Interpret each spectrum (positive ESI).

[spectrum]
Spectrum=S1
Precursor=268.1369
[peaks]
268.1369: 100 [precursor]
250.1263: 48 [C14H20NOS+ (H2O lost)]
117.0690: 7 [C9H9+]
251.1312: 7
206.0977: 6
100.0200: 6
140.0516: 6
152.0508: 4
115.0519: 4
166.0679: 4
152.9877: 3
Interpretation: Likely formula C14H21NO2S ([M+H]+, ion C14H22NO2S+). A better scan would help confirm this. RT 1.6 min.

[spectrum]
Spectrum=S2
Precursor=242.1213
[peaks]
224.1106: 100 [C12H18NOS+ (H2O lost)]
225.1135: 21
242.1205: 16 [precursor]
226.1052: 10
97.0103: 7 [C5H5S+]
114.0355: 4
99.0257: 4
106.0649: 3
140.0516: 2
126.0342: 2
135.0291: 2
Interpretation: Likely formula C12H19NO2S ([M+H]+, ion C12H20NO2S+). RT 1.8 min.

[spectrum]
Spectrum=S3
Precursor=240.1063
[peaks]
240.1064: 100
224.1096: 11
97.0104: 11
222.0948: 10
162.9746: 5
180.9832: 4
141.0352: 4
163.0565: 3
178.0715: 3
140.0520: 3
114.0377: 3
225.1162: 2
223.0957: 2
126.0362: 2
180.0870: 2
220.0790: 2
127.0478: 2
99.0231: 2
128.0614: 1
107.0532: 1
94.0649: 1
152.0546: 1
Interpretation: Likely formula C12H17NO2S ([M+H]+, ion C12H18NO2S+). RT 2.3 min.

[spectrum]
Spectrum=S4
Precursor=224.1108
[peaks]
224.1113: 100 [precursor]
125.0418: 11 [C7H9S+ (C5H9NO lost)]
97.0111: 7 [C5H5S+]
109.0620: 5
152.0535: 5
129.0686: 4
Interpretation: Tentatively Tiletamine, CCNC1(c2cccs2)CCCCC1=O or a related isomer (C12H17NOS, [M+H]+). RT 2.5 min.
Candidates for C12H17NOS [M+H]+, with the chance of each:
0.48 Tiletamine, CCNC1(c2cccs2)CCCCC1=O
0.52 not listed

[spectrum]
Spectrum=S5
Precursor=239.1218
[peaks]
239.1225: 100 [precursor]
158.0631: 27 [C7H12NOS+ (C5H7N lost)]
97.0099: 14 [C5H5S+]
221.1096: 12 [C12H17N2S+ (H2O lost)]
222.0978: 11
162.9722: 11
99.0240: 10
140.0535: 9
159.0686: 9
120.0781: 8
178.0704: 8
138.0349: 8
129.0699: 8 [C10H9+]
106.0641: 7 [C7H8N+]
152.0525: 7
125.0395: 6
166.0679: 6
124.0767: 6 [C7H10NO+]
112.0223: 6 [C5H6NS+]
107.0742: 6
123.0274: 6
180.9819: 5
126.0403: 5
125.0245: 4
224.1102: 4
114.0364: 4 [C5H8NS+]
180.0818: 4
153.0551: 4
194.0980: 4
154.0688: 4 [C8H12NS+ (C4H7NO lost)]
181.0874: 4
121.1018: 3 [C9H13+]
128.0632: 3
144.0863: 3
167.0683: 3
148.1129: 3 [C10H14N+ (C2H5NOS lost)]
Interpretation: Best ion formula, uncertain: C12H19N2OS+. RT 2.6 min.
Candidates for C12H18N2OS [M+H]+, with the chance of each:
0.38 CCCC1CCc2c(sc(N)c2C(N)=O)C1
0.62 not listed

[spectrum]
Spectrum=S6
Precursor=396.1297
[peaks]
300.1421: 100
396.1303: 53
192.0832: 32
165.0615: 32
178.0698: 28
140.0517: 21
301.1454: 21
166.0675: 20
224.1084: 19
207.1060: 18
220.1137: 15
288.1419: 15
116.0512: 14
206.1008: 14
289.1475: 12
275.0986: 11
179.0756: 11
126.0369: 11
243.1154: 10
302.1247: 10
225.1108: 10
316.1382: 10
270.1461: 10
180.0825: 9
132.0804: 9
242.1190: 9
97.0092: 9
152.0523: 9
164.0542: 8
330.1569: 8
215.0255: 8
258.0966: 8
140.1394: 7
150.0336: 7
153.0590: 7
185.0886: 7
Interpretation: Small ions: 132.0804 C9H10N+. No confident formula. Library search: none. RT 2.7 min.

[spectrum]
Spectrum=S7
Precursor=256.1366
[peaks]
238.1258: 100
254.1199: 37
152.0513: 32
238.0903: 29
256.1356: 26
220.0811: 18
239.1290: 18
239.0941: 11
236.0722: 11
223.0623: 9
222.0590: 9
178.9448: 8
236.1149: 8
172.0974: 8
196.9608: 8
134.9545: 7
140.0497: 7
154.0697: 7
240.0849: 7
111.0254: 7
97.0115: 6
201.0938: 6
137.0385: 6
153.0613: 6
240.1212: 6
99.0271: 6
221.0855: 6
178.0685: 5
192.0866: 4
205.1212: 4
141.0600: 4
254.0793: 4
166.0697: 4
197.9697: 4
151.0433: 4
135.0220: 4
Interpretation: Likely formula C13H21NO2S ([M+H]+, ion C13H22NO2S+). RT 2.7 min.

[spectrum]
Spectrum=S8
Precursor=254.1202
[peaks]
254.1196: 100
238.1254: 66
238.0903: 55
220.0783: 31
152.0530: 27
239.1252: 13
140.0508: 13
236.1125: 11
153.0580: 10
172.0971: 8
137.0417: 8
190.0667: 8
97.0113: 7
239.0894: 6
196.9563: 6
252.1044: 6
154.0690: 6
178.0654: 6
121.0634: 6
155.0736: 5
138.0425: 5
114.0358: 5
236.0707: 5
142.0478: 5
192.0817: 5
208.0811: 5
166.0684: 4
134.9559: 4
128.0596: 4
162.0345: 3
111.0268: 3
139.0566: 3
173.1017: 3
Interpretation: Tentative formulas, best first: C13H20NO2S+, score 0.78. If right, neutral C13H19NO2S, [M+H]+. Assuming C13H20NO2S+: peaks explained: 238.0903 C12H16NO2S+, 220.0783 C12H14NOS+, 154.0690 C8H12NS+, 139.0566 C8H11S+, 137.0417 C8H9S+, 111.0268 C6H7S+, 97.0113 C5H5S+. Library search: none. RT 2.7 min.

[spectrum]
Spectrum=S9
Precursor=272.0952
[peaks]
208.0786: 100 [C11H14NOS+ (CH2O2 + H2O lost)]
254.0850: 60 [C12H16NO3S+ (H2O lost)]
272.0955: 58 [precursor]
154.0684: 28 [C8H12NS+]
236.0730: 27 [C12H14NO2S+ (2 H2O lost)]
180.0839: 27 [C10H14NS+ (C2H4O4 lost)]
153.0594: 17
138.0342: 13
166.0697: 11
152.0541: 11
209.0828: 11
254.1187: 8
165.0582: 7 [C6H13O3S+]
238.1195: 6
270.1171: 6
182.0623: 6 [C9H12NOS+ (C3H6O3 lost)]
195.0647: 6 [C10H11O4+ (C2H7NS lost)]
210.0762: 5 [C10H12NO4+ (C2H6S lost)]
167.0674: 5
193.0553: 5
255.0872: 5
160.0850: 5
166.0337: 5
172.0744: 4
180.0497: 4
132.0530: 4
197.0521: 4
196.0399: 4
Interpretation: Likely formula C12H17NO4S ([M+H]+, ion C12H18NO4S+). RT 2.7 min.
Candidates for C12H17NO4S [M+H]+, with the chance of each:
0.10 Nc1cc(CCCC(=O)O)sc1CCCC(=O)O
0.90 not listed

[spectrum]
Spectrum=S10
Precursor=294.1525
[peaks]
294.1534: 100 [precursor]
276.1401: 13 [C16H22NOS+ (H2O lost)]
137.0412: 5 [C8H9S+]
292.1354: 5
97.0101: 4 [C5H5S+]
151.0540: 4 [C12H7+]
99.0432: 3 [C5H7O2+]
128.0629: 3 [C10H8+•]
95.0499: 2 [C6H7O+]
179.1064: 2 [C11H15O2+]
192.0852: 2 [C11H14NS+]
243.1421: 2
157.1042: 2 [C9H17S+]
183.1371: 2 [C11H19O2+]
99.0250: 2
105.0675: 2
139.0400: 2
152.0542: 2
159.0779: 2
133.0641: 2 [C9H9O+]
161.0943: 2
195.0859: 2
140.0506: 2
91.0545: 2 [C7H7+]
202.1091: 2
117.0674: 2
121.0664: 2
277.1451: 2
102.0907: 1 [C5H12NO+]
115.0543: 1 [C9H7+]
118.0712: 1
119.0882: 1 [C6H15S+]
200.1444: 1 [C14H18N+ (C2H6O2S lost)]
113.0277: 1
Interpretation: Likely formula C16H23NO2S ([M+H]+, ion C16H24NO2S+). RT 2.7 min.

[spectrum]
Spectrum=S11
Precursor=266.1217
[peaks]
266.1217: 100 [precursor]
248.1110: 19 [C14H18NOS+ (H2O lost)]
167.0528: 5 [C9H11OS+ (C5H9NO lost)]
152.0514: 5
105.0707: 4 [C8H9+]
249.1136: 4
97.0098: 3 [C5H5S+]
99.0274: 3
250.1105: 2
107.0861: 2 [C8H11+]
140.0539: 2
103.0542: 2 [C8H7+]
179.0759: 2
181.0892: 2
151.0751: 2 [C9H11O2+]
178.0690: 2
135.0241: 2
150.0889: 2
133.0641: 2 [C9H9O+]
220.1130: 2
119.0899: 1 [C6H15S+]
146.1001: 1 [C7H16NS+]
126.0386: 1
134.0696: 1
106.0759: 1
119.0723: 1
123.0244: 1
148.1090: 1
204.0873: 1
95.0496: 1 [C6H7O+]
150.0371: 1 [C8H8NS+]
116.0543: 1
166.0701: 1
114.0375: 1 [C5H8NS+]
134.0948: 1
91.0535: 1 [C7H7+]
Interpretation: Likely formula C14H19NO2S ([M+H]+, ion C14H20NO2S+). RT 2.7 min.

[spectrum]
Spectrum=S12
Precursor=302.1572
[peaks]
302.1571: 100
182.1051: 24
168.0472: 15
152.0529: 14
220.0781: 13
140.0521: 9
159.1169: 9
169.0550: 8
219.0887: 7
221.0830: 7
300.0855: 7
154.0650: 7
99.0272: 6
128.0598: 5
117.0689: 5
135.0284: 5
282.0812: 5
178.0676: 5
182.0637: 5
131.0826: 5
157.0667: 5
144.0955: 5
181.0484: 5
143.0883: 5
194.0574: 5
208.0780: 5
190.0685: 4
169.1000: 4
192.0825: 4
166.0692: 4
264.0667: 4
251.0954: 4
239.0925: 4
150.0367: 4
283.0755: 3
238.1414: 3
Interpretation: Mass differences fit CH2O2 + H2O to 238.1414. Small ions: 159.1169 C12H15+. No confident formula. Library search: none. RT 2.8 min.

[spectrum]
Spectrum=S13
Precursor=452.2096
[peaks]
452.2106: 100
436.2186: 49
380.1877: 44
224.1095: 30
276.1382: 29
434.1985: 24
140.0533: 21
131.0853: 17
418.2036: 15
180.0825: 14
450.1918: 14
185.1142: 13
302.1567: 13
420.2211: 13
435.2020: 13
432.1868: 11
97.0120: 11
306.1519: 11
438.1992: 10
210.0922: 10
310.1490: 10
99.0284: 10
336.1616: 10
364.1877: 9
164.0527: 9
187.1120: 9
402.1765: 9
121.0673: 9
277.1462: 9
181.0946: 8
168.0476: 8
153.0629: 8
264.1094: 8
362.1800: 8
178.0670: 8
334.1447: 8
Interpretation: Mass differences fit H2O to 434.1985, C6H10O4 to 306.1519. Small ions: 131.0853 C10H11+. No confident formula. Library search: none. RT 2.8 min.

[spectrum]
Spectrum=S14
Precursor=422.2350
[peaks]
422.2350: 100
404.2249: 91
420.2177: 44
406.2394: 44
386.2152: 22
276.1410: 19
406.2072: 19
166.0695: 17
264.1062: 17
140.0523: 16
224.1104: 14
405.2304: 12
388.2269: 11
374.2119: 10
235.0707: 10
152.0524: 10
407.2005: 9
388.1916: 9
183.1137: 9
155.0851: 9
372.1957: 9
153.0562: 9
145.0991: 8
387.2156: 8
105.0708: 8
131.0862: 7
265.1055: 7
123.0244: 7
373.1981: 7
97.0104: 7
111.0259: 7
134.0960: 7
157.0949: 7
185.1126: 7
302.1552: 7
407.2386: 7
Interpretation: Mass differences fit H2O to 404.2249, 2 H2O to 386.2152. Small ions: 155.0851 C12H11+, 134.0960 C9H12N+, 131.0862 C10H11+, 105.0708 C8H9+. No confident formula. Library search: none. RT 2.8 min.

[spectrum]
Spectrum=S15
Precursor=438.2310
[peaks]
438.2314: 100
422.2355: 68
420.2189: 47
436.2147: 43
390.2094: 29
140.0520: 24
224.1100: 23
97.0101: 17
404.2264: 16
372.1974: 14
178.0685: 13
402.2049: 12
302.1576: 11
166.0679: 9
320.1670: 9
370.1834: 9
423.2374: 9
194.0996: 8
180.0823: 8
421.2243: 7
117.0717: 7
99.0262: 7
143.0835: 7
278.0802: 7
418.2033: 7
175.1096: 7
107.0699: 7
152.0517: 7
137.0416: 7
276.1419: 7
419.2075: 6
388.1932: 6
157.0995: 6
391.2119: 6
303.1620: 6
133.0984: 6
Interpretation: Mass differences fit H2O to 420.2189. Small ions: 107.0699 C4H11O3+. No confident formula. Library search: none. RT 2.8 min.

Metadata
Species: Cyanobacteria
MS platform: maXis
Project: Cyanobacteria Plate 32 33 34
Repository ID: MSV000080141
